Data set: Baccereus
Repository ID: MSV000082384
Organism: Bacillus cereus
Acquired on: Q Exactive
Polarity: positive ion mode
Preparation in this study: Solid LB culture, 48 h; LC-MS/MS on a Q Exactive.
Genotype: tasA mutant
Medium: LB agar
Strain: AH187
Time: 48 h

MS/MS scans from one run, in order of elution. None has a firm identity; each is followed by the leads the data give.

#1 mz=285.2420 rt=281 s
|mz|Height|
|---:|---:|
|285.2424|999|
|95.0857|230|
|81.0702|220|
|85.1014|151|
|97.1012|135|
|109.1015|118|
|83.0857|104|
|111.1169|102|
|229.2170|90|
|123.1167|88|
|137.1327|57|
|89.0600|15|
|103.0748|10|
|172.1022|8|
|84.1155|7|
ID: Tentatively the lipid MG 14:0 (C17H34O4, [M+H-H2O]+). Estimated probability 0.68.

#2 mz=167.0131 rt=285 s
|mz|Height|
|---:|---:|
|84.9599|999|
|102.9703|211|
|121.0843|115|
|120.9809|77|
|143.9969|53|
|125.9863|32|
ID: Likely inorganic or metal-containing ion. Estimated probability 0.80.

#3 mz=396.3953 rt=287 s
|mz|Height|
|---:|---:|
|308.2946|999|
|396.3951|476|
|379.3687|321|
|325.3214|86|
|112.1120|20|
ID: Precursor loses NH3 to 379.3687. C24H50N3O+; most likely C24H49N3O as [M+H]+. No structure assigned. Estimated probability 1.00.

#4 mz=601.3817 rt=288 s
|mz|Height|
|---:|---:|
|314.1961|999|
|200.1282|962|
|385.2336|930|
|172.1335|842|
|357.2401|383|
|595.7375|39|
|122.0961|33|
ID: Tentative composition C29H53N4O9+. This ion alone may not settle the call. Estimated probability 0.55.

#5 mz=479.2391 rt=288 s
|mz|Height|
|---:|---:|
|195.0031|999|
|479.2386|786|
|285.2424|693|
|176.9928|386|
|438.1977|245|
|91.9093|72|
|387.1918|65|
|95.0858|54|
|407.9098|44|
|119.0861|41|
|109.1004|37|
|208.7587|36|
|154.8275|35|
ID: Probably LPG 14:0, C20H41O9P, as [M+Na]+. Estimated probability 0.88.

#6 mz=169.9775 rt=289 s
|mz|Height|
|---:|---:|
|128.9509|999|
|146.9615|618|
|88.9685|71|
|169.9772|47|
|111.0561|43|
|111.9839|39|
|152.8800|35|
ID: Likely inorganic or metal-containing ion. Estimated probability 0.80.

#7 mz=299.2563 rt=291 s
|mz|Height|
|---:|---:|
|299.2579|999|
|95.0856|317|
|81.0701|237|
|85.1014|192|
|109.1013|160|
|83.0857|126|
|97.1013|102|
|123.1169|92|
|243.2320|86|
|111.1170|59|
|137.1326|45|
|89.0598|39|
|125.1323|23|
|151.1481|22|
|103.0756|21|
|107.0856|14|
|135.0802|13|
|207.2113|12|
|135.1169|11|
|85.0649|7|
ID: Low-mass fragments fit 109.1013 C8H13+, 95.0856 C7H11+, 85.1014 C6H13+, 83.0857 C6H11+, 81.0701 C6H9+.

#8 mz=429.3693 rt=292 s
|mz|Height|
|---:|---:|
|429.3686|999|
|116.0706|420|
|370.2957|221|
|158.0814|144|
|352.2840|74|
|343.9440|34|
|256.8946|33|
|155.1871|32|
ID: Precursor loses C3H9N to 370.2957. Tentative composition C24H49N2O4+. Estimated probability 0.69.

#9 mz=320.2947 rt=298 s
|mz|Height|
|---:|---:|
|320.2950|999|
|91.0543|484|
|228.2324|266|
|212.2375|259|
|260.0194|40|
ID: C21H38NO+; most likely C21H38NO as [M]+. No structure assigned. Estimated probability 0.91.
Possible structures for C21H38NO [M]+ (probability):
  benzyl-(12-hydroxydodecyl)-dimethylazanium, C[N+](C)(CCCCCCCCCCCCO)Cc1ccccc1 (0.30)
  benzyl-(2-hydroxydodecyl)-dimethylazanium, CCCCCCCCCCC(O)C[N+](C)(C)Cc1ccccc1 (0.12)
  benzyl-(11-hydroxydodecyl)-dimethylazanium, CC(O)CCCCCCCCCC[N+](C)(C)Cc1ccccc1 (0.10)
  other (0.48)

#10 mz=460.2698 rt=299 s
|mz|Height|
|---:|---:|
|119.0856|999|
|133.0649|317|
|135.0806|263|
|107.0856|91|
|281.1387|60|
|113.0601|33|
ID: Tentative composition C26H38NO6+. This scan alone may not settle the call. Estimated probability 0.84.

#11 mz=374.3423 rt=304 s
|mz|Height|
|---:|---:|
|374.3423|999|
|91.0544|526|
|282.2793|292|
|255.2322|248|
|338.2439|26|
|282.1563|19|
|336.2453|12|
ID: C25H44NO+; most likely C25H44NO as [M]+. No structure assigned. Class: Benzene and substituted derivatives. Estimated probability 0.81.
Possible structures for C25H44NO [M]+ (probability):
  benzyl-hexadecanoyl-dimethylazanium, CCCCCCCCCCCCCCCC(=O)[N+](C)(C)Cc1ccccc1 (0.49)
  CC(=O)CCCCCCCCCCCCCC[N+](C)(C)Cc1ccccc1 (in silico) (0.04)
  other (0.47)

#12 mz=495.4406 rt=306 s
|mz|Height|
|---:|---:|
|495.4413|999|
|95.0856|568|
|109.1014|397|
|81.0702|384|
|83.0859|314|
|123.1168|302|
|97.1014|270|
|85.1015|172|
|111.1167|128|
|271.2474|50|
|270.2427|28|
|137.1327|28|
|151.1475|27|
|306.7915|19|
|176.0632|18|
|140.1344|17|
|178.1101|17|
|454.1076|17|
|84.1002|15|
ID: Tentative composition C31H59O4+. Estimated probability 0.80.

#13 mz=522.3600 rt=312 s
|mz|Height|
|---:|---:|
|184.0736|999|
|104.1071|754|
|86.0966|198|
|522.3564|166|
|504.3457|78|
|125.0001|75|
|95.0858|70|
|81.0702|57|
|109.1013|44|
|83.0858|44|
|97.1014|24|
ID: Low-mass fragments fit 104.1071 C5H14NO+, 95.0858 C7H11+, 86.0966 C5H12N+, 81.0702 C6H9+. Candidate ion formulas, none certain: C33H48NO4+ (score 0.69, explains 89%).

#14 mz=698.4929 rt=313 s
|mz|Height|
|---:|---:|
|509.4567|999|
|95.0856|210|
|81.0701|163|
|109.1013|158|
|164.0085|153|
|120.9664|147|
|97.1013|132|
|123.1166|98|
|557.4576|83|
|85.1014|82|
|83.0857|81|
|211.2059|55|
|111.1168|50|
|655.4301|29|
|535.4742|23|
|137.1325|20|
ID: Low-mass fragments fit 123.1166 C9H15+, 109.1013 C8H13+, 97.1013 C7H13+, 95.0856 C7H11+, 81.0701 C6H9+.

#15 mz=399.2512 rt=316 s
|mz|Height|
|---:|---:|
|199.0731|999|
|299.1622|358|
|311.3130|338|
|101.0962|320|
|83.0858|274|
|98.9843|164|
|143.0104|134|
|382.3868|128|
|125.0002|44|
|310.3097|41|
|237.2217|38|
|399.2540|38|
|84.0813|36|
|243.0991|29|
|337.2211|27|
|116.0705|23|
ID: [M+H]+ of C18H39O7P, probably Tri(butoxyethyl)phosphate, CCCCOCCOP(=O)(OCCOCCCC)OCCOCCCC. Estimated probability 0.87.
Possible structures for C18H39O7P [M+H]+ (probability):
  Tri(butoxyethyl)phosphate, CCCCOCCOP(=O)(OCCOCCCC)OCCOCCCC (0.87)
  other (0.13)

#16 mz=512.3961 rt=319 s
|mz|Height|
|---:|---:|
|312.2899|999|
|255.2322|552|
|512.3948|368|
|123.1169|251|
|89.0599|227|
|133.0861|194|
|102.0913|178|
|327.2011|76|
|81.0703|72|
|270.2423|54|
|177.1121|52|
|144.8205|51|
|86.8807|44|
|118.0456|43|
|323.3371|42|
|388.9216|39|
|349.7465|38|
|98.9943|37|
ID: C29H54NO6+; most likely C29H53NO6 as [M+H]+. No structure assigned. This scan alone may not settle the call. Estimated probability 0.71.
Possible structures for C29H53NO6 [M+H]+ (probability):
  CCCCCCCCCCCCCC(=O)OCCN1C(C)(C)CC(OC(=O)CCC(=O)O)CC1(C)C (in silico) (0.13)
  other (0.87)

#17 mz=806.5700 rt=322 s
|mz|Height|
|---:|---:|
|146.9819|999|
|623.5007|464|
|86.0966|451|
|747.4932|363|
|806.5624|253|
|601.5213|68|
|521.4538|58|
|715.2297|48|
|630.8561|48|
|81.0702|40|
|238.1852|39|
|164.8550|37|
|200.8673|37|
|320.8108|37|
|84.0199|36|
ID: Tentative composition C44H82NNaO8P+. Estimated probability 0.63.

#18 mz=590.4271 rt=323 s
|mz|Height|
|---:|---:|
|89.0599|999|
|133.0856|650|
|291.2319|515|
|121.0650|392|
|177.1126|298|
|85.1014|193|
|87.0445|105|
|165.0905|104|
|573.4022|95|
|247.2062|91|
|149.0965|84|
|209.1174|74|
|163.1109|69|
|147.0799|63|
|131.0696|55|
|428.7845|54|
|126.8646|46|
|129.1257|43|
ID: [M+NH4]+ of C31H56O9; a weak lead is CCCCCCCCCc1ccc(OCCOCCOCCOCCOCCOCCOCCOCCO)cc1 or something close to it. Class: Phenol ethers. Estimated probability 0.52.
Possible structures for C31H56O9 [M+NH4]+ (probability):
  CCCCCCCCCc1ccc(OCCOCCOCCOCCOCCOCCOCCOCCO)cc1 (0.30)
  CCCCCCC(C)(C)c1ccc(OCCOCCOCCOCCOCCOCCOCCOCCO)cc1 (0.20)
  other (0.50)

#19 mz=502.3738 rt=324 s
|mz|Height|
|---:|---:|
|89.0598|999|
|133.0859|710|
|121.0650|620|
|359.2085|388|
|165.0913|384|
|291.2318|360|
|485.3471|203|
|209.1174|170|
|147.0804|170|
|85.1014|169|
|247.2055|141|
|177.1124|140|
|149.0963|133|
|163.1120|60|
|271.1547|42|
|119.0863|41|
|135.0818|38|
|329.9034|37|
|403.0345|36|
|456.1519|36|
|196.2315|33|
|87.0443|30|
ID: Precursor loses NH3 to 485.3471. [M+NH4]+ of C27H48O7; a weak lead is CCCCCCCCCc1ccc(OCCOCCOCCOCCOCCOCCO)cc1 or something close to it. Estimated probability 0.51.
Possible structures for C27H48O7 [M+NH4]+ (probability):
  CCCCCCC(C)(C)c1ccc(OCCOCCOCCOCCOCCOCCO)cc1 (0.21)
  CCCCCCCCCc1ccc(OCCOCCOCCOCCOCCOCCO)cc1 (0.14)
  other (0.65)

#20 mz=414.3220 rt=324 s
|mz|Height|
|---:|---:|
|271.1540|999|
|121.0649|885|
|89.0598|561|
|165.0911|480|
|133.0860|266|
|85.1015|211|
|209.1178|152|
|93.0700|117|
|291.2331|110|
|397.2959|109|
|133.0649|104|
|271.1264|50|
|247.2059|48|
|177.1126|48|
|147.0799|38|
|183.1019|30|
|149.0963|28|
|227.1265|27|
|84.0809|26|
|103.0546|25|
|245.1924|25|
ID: Precursor loses NH3 to 397.2959. C23H44NO5+; most likely C23H40O5 as [M+NH4]+. No structure assigned. Estimated probability 1.00.
Possible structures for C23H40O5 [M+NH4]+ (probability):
  CCCCCCC(C)(C)c1ccc(OCCOCCOCCOCCO)cc1 (0.30)
  other (0.70)

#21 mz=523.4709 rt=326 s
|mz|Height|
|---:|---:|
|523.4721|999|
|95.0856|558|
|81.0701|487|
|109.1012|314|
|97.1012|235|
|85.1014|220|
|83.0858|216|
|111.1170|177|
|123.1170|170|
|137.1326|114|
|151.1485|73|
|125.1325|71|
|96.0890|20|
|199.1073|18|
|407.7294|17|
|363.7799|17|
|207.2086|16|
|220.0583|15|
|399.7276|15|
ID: Tentative composition C33H63O4+. Estimated probability 0.66.

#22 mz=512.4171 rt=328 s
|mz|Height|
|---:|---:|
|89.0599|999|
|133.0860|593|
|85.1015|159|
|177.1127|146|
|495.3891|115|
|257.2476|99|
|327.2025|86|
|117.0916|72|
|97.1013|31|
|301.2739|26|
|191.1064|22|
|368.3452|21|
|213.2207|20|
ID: Precursor loses NH3 to 495.3891. [M+NH4]+ of C26H54O8; a weak lead is Dodecylheptaglycol, CCCCCCCCCCCCOCCOCCOCCOCCOCCOCCOCCO or something close to it. Estimated probability 0.70.
Possible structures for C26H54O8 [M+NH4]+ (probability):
  Dodecylheptaglycol, CCCCCCCCCCCCOCCOCCOCCOCCOCCOCCOCCO (0.70)
  other (0.30)
